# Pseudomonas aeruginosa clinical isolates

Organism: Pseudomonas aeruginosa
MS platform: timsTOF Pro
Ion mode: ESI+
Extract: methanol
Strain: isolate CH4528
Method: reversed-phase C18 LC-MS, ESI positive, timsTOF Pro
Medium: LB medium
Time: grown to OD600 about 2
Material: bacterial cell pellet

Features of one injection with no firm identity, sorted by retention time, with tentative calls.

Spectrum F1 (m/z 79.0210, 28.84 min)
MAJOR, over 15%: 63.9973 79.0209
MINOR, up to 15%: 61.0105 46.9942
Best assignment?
[M+H]+ of C2H6OS, probably Dimethyl sulfoxide, C[S+](C)[O-].
Possible structures for C2H6OS [M+H]+ (probability): Dimethyl sulfoxide, C[S+](C)[O-] 0.78; not listed 0.22
Fragment ions: 79.0209 = C2H7OS+ (precursor); 61.0105 = C2H5S+ loss of H2O; 46.9942 = CH3S+ loss of CH4O

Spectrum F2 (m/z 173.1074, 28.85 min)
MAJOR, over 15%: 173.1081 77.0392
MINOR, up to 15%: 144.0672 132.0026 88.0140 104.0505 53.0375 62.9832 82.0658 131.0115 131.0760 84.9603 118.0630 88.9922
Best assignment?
Best ion formula, uncertain: C11H13N2+.

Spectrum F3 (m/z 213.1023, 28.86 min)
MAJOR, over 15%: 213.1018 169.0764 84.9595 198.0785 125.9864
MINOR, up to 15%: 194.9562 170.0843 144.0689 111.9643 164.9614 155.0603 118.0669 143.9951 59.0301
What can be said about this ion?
Likely formula C13H12N2O ([M+H]+, ion C13H13N2O+).

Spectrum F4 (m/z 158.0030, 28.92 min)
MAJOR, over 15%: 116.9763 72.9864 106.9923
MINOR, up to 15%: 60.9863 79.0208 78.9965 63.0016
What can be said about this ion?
Reads as inorganic or metal-containing ion.

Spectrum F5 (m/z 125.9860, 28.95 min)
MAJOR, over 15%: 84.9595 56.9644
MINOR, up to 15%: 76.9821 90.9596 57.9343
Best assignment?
Reads as inorganic or metal-containing ion.

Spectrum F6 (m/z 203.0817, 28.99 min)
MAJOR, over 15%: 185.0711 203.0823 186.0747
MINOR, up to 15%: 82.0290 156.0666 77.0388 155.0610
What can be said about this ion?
[M+H]+ of C11H10N2O2; probably Vasicinone, O=c1c2ccccc2nc2n1CCC2O or a near isomer. Likely class: Diazanaphthalenes.
Possible structures for C11H10N2O2 [M+H]+ (probability): Vasicinone, O=c1c2ccccc2nc2n1CCC2O 0.40; not listed 0.60
Fragment ions: 203.0823 = C11H11N2O2+ (precursor); 185.0711 = C11H9N2O+ loss of H2O; 155.0610 = C10H7N2+ loss of CH4O2; 82.0290 = C4H4NO+; 77.0388 = C6H5+

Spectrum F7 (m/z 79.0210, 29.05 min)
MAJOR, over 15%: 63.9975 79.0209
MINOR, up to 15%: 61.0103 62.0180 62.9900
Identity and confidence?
[M+H]+ of C2H6OS, probably Dimethyl sulfoxide, C[S+](C)[O-].
Possible structures for C2H6OS [M+H]+ (probability): Dimethyl sulfoxide, C[S+](C)[O-] 0.78; not listed 0.22
Fragment ions: 79.0209 = C2H7OS+ (precursor); 62.9900 = CH3OS+ loss of CH4; 61.0103 = C2H5S+ loss of H2O

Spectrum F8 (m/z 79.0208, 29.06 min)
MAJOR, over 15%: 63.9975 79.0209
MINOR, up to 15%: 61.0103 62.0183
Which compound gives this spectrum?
[M+H]+ of C2H6OS, probably Dimethyl sulfoxide, C[S+](C)[O-].
Possible structures for C2H6OS [M+H]+ (probability): Dimethyl sulfoxide, C[S+](C)[O-] 0.78; not listed 0.22
Fragment ions: 79.0209 = C2H7OS+ (precursor); 61.0103 = C2H5S+ loss of H2O

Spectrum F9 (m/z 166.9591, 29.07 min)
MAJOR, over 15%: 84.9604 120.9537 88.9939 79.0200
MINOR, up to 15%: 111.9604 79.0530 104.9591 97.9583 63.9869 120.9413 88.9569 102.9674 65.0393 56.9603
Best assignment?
Reads as inorganic or metal-containing ion.

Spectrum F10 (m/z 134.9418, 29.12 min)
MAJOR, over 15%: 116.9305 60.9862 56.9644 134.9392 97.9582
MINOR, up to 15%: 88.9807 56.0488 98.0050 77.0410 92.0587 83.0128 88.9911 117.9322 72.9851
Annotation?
Reads as inorganic or metal-containing ion.

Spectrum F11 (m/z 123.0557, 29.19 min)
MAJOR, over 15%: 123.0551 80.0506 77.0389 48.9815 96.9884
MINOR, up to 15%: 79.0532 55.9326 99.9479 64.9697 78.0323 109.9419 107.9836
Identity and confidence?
Ion formula C6H7N2O+; adduct and structure open. This scan alone may not settle the call.

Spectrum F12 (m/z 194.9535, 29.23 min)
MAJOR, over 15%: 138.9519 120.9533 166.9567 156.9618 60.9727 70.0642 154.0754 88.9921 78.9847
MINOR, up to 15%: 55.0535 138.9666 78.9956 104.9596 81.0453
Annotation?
Reads as inorganic or metal-containing ion.

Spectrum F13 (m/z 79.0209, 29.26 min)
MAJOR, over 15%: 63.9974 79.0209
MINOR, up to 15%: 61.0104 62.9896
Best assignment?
[M+H]+ of C2H6OS, probably Dimethyl sulfoxide, C[S+](C)[O-].
Possible structures for C2H6OS [M+H]+ (probability): Dimethyl sulfoxide, C[S+](C)[O-] 0.78; not listed 0.22
Fragment ions: 79.0209 = C2H7OS+ (precursor); 62.9896 = CH3OS+ loss of CH4; 61.0104 = C2H5S+ loss of H2O

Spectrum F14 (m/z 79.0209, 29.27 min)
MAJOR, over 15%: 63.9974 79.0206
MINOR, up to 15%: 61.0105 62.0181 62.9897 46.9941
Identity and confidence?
[M+H]+ of C2H6OS, probably Dimethyl sulfoxide, C[S+](C)[O-].
Possible structures for C2H6OS [M+H]+ (probability): Dimethyl sulfoxide, C[S+](C)[O-] 0.78; not listed 0.22
Fragment ions: 79.0206 = C2H7OS+ (precursor); 62.9897 = CH3OS+ loss of CH4; 61.0105 = C2H5S+ loss of H2O; 46.9941 = CH3S+ loss of CH4O

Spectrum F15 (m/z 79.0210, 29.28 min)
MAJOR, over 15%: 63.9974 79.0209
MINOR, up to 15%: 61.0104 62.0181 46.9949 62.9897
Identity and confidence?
[M+H]+ of C2H6OS, probably Dimethyl sulfoxide, C[S+](C)[O-].
Possible structures for C2H6OS [M+H]+ (probability): Dimethyl sulfoxide, C[S+](C)[O-] 0.78; not listed 0.22
Fragment ions: 79.0209 = C2H7OS+ (precursor); 62.9897 = CH3OS+ loss of CH4; 61.0104 = C2H5S+ loss of H2O; 46.9949 = CH3S+ loss of CH4O
